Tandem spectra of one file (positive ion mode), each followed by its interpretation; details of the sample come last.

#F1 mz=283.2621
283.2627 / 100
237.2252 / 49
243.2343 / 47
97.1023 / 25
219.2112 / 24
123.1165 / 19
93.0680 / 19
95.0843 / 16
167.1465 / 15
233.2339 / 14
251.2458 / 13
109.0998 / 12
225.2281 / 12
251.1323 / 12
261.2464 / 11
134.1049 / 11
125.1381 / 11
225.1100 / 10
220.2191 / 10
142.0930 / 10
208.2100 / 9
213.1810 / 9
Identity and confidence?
The ion is C18H35O2+. RT 428 s.

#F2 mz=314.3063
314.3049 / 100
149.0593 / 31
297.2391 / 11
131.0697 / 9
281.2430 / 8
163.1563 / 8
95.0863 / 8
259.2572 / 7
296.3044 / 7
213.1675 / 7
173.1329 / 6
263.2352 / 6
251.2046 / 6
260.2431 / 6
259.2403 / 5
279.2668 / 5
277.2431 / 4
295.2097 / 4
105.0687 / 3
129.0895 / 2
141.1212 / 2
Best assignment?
The ion is C19H40NO2+. This scan alone may not settle the call. RT 424 s.

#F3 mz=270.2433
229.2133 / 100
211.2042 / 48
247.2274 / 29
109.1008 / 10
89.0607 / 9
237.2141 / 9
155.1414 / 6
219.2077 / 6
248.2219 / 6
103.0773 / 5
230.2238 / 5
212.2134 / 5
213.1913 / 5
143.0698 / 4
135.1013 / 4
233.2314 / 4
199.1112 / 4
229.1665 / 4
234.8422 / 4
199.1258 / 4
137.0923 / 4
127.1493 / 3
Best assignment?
The ion is C16H32NO2+. This scan alone may not settle the call. Some main peaks are unassigned, so the spectrum may be mixed. RT 424 s.

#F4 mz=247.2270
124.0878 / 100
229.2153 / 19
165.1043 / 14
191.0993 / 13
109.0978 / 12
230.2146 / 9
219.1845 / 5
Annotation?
Tentative composition C14H31O3+. This scan alone may not settle the call. RT 423 s.

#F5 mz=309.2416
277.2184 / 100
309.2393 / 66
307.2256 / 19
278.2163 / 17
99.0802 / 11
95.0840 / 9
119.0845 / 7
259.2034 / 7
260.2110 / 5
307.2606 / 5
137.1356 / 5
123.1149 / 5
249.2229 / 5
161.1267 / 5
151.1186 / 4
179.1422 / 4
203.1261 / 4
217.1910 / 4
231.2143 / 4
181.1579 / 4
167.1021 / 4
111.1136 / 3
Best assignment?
The ion is C19H33O3+. This scan alone may not settle the call. RT 422 s.

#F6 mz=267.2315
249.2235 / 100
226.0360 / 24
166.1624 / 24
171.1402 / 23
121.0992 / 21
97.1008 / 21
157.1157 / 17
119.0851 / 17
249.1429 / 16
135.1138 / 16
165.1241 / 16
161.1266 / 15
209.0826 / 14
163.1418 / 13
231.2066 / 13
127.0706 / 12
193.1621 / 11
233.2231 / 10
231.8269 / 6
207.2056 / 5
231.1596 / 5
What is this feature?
The ion is C17H31O2+. RT 428 s.

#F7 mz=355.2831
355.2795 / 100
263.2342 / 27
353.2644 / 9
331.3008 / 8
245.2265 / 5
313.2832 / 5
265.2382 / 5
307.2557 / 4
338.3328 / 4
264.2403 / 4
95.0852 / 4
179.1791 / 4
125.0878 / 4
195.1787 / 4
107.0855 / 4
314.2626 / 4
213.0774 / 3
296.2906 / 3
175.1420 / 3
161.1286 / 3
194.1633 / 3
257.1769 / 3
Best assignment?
Low-mass fragments fit 107.0855 C8H11+, 95.0852 C7H11+. Formula: undetermined. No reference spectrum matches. RT 426 s.

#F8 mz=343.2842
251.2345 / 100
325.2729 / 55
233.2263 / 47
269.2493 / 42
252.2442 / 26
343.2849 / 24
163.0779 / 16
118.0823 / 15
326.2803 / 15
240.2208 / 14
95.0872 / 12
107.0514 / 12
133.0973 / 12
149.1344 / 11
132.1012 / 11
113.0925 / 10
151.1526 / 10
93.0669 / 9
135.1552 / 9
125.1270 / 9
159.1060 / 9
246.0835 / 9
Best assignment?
A weak lead: MG 17:1, C20H38O4, [M+H]+. This scan alone may not settle the call. RT 424 s.
Assigned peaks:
233.2263 C17H29+ loss of C3H10O4
251.2345 C17H31O+ loss of C3H8O3
325.2729 C20H37O3+ loss of H2O
343.2849 precursor

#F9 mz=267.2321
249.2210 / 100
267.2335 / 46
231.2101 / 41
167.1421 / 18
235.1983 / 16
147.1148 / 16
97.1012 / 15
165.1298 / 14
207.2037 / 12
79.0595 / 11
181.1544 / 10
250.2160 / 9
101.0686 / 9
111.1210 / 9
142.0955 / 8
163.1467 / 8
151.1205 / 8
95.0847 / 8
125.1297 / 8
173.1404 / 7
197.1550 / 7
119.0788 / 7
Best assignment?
C17H31O2+; most likely C17H30O2 as [M+H]+. No structure assigned. RT 425 s.
Assigned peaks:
95.0847 C7H11+ loss of C10H20O2
97.1012 C7H13+ loss of C10H18O2
163.1467 C12H19+ loss of C5H12O2
167.1421 C11H19O+ loss of C6H12O
231.2101 C17H27+ loss of 2 H2O
249.2210 C17H29O+ loss of H2O
267.2335 precursor

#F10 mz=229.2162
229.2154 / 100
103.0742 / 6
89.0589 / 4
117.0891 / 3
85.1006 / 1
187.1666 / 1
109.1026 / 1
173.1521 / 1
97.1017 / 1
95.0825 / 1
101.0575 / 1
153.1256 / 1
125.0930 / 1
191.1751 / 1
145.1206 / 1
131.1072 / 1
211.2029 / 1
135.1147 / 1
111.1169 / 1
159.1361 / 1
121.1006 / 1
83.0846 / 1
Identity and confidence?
C14H29O2+; most likely C14H28O2 as [M+H]+. No structure assigned. Likely class: Fatty Acyls. This scan alone may not settle the call. RT 422 s.
Assigned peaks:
83.0846 C6H11+ loss of C8H18O2
85.1006 C6H13+ loss of C8H16O2
97.1017 C7H13+ loss of C7H16O2
103.0742 C5H11O2+ loss of C9H18
111.1169 C8H15+ loss of C6H14O2
121.1006 C9H13+ loss of C5H16O2
131.1072 C7H15O2+ loss of C7H14
173.1521 C10H21O2+ loss of C4H8
229.2154 precursor

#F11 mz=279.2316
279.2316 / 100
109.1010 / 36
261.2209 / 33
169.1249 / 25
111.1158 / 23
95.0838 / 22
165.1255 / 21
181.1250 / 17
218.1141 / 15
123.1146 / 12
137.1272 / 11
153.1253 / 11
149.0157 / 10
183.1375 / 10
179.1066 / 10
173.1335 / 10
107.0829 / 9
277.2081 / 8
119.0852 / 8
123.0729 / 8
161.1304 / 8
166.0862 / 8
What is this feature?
A weak lead: FA 18:3, C18H30O2, [M+H]+. RT 426 s.

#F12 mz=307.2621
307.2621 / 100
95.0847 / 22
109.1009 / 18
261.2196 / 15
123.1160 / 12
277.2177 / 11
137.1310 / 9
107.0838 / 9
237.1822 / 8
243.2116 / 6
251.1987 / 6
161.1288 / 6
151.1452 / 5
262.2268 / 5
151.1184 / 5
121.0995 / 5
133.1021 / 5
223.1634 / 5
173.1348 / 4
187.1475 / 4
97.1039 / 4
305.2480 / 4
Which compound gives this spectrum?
A weak lead: FA 18:3 ethyl ester, C20H34O2, [M+H]+. RT 425 s.
Assigned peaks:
95.0847 C7H11+
109.1009 C8H13+ loss of C12H22O2
123.1160 C9H15+ loss of C11H20O2
137.1310 C10H17+ loss of C10H18O2
243.2116 C18H27+ loss of C2H8O2
251.1987 C16H27O2+ loss of C4H8
261.2196 C18H29O+ loss of C2H6O
262.2268 C18H30O+•
277.2177 C18H29O2+ loss of C2H6
307.2621 precursor

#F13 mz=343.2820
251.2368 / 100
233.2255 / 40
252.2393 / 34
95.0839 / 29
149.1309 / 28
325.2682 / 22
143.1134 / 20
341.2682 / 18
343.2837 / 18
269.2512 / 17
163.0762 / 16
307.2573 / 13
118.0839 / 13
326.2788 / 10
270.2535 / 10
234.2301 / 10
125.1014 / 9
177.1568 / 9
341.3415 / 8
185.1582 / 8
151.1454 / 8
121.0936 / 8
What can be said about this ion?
A weak lead: MG 17:1, C20H38O4, [M+H]+. RT 428 s.

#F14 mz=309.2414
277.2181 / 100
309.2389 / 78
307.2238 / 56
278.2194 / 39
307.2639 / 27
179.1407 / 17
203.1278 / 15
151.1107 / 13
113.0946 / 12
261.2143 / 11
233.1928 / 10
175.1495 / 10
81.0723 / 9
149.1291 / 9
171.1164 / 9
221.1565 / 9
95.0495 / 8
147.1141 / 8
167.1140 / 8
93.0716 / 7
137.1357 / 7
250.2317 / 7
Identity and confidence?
Low-mass fragments fit 95.0495 C6H7O+. Formula: undetermined. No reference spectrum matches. RT 424 s.

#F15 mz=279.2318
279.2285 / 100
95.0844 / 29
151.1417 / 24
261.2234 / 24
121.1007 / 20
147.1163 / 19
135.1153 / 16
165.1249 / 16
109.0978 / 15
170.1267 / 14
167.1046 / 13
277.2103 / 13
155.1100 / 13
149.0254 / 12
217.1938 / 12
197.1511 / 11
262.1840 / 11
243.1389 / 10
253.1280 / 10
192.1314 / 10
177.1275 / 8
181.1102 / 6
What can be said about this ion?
Low-mass fragments fit 147.1163 C11H15+, 121.1007 C9H13+. Formula: undetermined. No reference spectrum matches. RT 428 s.

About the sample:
Source: Homo sapiens
MS platform: maXis
Preparation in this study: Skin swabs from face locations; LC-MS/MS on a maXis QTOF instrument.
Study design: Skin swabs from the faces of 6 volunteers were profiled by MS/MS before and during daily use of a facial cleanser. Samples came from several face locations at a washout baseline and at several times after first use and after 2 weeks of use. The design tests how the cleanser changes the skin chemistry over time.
Time: day 14, 24 hours after use
Material: facial skin swab
Treatment: Colgate facial cleanser
Title: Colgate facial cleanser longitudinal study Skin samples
